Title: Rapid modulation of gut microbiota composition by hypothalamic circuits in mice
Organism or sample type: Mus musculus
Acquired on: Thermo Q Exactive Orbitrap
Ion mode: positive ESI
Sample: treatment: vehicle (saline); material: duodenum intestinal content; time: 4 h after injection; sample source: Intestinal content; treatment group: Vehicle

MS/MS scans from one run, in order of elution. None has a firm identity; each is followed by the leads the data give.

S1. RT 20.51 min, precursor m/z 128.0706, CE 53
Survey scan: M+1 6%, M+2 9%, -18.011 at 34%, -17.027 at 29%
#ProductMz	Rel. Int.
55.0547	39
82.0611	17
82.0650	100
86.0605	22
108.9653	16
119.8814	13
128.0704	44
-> Ion formula C6H10NO2+; adduct and structure open. Confidence 0.99.
Peak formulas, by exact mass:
- 128.0704 = C6H10NO2+ precursor
- 86.0605 = C4H8NO+ loss of C2H2O
- 82.0650 = C5H8N+ loss of CH2O2
- 55.0547 = C4H7+ loss of C2H3NO2
Ranked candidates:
- 5-Methylfurfural, Cc1ccc(C=O)o1 as [M+NH4]+, p=28%
- 2,3,4,5-tetrahydropyridine-2-carboxylic acid, O=C(O)C1CCCC=N1 as [M+H]+, p=8%
- 2-amino-3-methylidenepent-4-enoic acid, C=CC(=C)C(N)C(=O)O as [M+H]+, p=3%
- none of these, p=61%

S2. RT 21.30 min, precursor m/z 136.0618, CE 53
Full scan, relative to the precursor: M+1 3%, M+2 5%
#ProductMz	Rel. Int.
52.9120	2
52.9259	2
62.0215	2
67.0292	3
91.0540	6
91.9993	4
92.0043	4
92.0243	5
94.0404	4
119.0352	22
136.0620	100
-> Ion formula C5H6N5+; adduct and structure open. Likely class: Imidazopyrimidines. This scan alone may not settle the call. Confidence 0.98.
Peak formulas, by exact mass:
- 136.0620 = C5H6N5+ precursor
- 119.0352 = C5H3N4+ loss of NH3
- 94.0404 = C4H4N3+ loss of CH2N2
- 92.0243 = C4H2N3+ loss of CH4N2
- 67.0292 = C3H3N2+ loss of C2H3N3

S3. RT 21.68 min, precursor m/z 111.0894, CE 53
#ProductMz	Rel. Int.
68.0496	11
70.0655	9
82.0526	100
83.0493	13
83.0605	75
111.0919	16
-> Ion formula C4H12N2Na+; adduct and structure open. This ion alone may not settle the call. The spectrum may be mixed.

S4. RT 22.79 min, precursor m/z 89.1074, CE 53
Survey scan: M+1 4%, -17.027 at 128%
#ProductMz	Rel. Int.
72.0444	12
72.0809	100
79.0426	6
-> Ion C4H13N2+, likely [M+H]+ of C4H12N2; structure open. Likely class: Organonitrogen compounds. Confidence 0.87.
Peak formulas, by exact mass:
- 72.0809 = C4H10N+ loss of NH3
Ranked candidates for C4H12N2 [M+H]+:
- Putrescine, NCCCCN, p=30%
- none of these, p=70%

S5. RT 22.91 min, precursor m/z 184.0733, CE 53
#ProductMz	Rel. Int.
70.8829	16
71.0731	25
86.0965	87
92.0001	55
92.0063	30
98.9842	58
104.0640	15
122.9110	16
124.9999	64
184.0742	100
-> Likely Phosphocholine, C[N+](C)(C)CCOP(=O)([O-])O (C5H15NO4P, [M]+). Confidence 0.89. The spectrum may be mixed.
Peak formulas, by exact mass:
- 184.0742 = C5H15NO4P+ precursor
- 124.9999 = C2H6O4P+ loss of C3H9N
- 98.9842 = H4O4P+ loss of C5H11N
- 86.0965 = C5H12N+ loss of H3PO4
Ranked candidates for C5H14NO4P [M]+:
- Phosphocholine, C[N+](C)(C)CCOP(=O)([O-])O, p=89%
- none of these, p=11%

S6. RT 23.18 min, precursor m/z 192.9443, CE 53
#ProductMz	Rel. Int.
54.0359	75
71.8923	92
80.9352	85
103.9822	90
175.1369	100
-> Reads as inorganic or metal-containing ion. Confidence 0.65.

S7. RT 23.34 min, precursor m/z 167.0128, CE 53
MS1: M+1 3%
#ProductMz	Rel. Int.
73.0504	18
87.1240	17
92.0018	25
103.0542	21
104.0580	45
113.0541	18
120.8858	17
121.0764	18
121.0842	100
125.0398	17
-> No formula scored well. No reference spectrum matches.

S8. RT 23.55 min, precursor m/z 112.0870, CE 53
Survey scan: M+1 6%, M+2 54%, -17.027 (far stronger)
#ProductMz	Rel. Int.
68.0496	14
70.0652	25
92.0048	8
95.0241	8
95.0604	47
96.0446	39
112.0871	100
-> Ion C5H10N3+, likely [M+H]+ of C5H9N3; structure open. Confidence 0.73.
Peak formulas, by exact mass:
- 112.0871 = C5H10N3+ precursor
- 95.0604 = C5H7N2+ loss of NH3
- 70.0652 = C4H8N+ loss of CH2N2
- 68.0496 = C4H6N+ loss of CH4N2
Ranked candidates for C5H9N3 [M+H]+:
- 2,5-dihydropyrrole-1-carboximidamide, N=C(N)N1CC=CC1, p=15%
- 5-imino-3,4-dihydro-2H-pyridin-6-amine, N=C1CCCN=C1N, p=6%
- none of these, p=79%

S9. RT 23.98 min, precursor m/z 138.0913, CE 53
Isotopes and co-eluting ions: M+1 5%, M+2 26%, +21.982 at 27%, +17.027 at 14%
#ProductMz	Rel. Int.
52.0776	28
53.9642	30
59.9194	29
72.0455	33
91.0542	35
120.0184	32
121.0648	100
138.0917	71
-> Ion formula C8H12NO+; adduct and structure open.

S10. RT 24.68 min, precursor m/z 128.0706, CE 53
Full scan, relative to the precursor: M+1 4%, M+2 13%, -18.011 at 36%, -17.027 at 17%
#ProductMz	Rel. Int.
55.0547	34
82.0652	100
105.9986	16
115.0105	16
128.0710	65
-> Ion C6H10NO2+, likely [M+H]+ of C6H9NO2; structure open. Confidence 0.73.
Peak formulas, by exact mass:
- 128.0710 = C6H10NO2+ precursor
- 82.0652 = C5H8N+ loss of CH2O2
- 55.0547 = C4H7+ loss of C2H3NO2
Ranked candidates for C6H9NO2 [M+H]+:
- 4-Methylene-proline, C=C1CNC(C(=O)O)C1, p=24%
- 2,3,4,5-tetrahydropyridine-2-carboxylic acid, O=C(O)C1CCCC=N1, p=9%
- 4-methyl-2-pyrroline-5-carboxylic acid, CC1C=CNC1C(=O)O, p=7%
- none of these, p=60%

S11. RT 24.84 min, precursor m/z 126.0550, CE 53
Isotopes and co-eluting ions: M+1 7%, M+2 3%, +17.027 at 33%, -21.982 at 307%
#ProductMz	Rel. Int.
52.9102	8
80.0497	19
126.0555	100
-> Ion C6H8NO2+, likely [M+H]+ of C6H7NO2; structure open. This scan alone may not settle the call. Confidence 0.73.
Peak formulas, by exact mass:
- 126.0555 = C6H8NO2+ precursor
- 80.0497 = C5H6N+ loss of CH2O2

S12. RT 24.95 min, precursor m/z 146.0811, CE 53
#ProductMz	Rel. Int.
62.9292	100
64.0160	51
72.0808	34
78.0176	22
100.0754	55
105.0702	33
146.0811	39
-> Ion C6H12NO3+, likely [M+H]+ of C6H11NO3; structure open. The spectrum may be mixed.

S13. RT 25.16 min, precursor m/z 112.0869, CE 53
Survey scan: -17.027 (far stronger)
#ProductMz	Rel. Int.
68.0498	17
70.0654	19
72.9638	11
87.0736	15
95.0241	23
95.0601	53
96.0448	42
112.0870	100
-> Ion formula C5H10N3+; adduct and structure open. May be an in-source fragment.

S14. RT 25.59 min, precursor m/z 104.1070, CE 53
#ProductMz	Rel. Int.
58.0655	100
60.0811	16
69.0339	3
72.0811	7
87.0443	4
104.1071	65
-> Tentatively Choline, C[N+](C)(C)CCO or a related isomer (C5H14NO, [M]+). Likely class: Organonitrogen compounds. Confidence 0.61. The spectrum may be mixed.
Peak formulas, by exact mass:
- 104.1071 = C5H14NO+ precursor
- 72.0811 = C4H10N+ loss of CH4O
- 60.0811 = C3H10N+ loss of C2H4O
- 58.0655 = C3H8N+ loss of C2H6O
Ranked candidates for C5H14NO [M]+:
- Choline, C[N+](C)(C)CCO, p=46%
- none of these, p=54%

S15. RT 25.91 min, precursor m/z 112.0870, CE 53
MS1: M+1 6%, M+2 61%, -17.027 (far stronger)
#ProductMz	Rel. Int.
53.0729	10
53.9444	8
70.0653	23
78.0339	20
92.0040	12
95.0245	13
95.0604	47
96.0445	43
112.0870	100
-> Ion C5H10N3+, likely [M+H]+ of C5H9N3; structure open.

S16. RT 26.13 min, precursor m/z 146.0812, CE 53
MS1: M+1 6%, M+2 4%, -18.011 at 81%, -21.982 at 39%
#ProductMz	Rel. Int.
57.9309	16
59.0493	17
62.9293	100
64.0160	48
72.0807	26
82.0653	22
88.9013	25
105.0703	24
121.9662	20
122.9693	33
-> Ion C6H12NO3+, likely [M+H]+ of C6H11NO3; structure open. Much of the strong signal is not assigned to this ion.
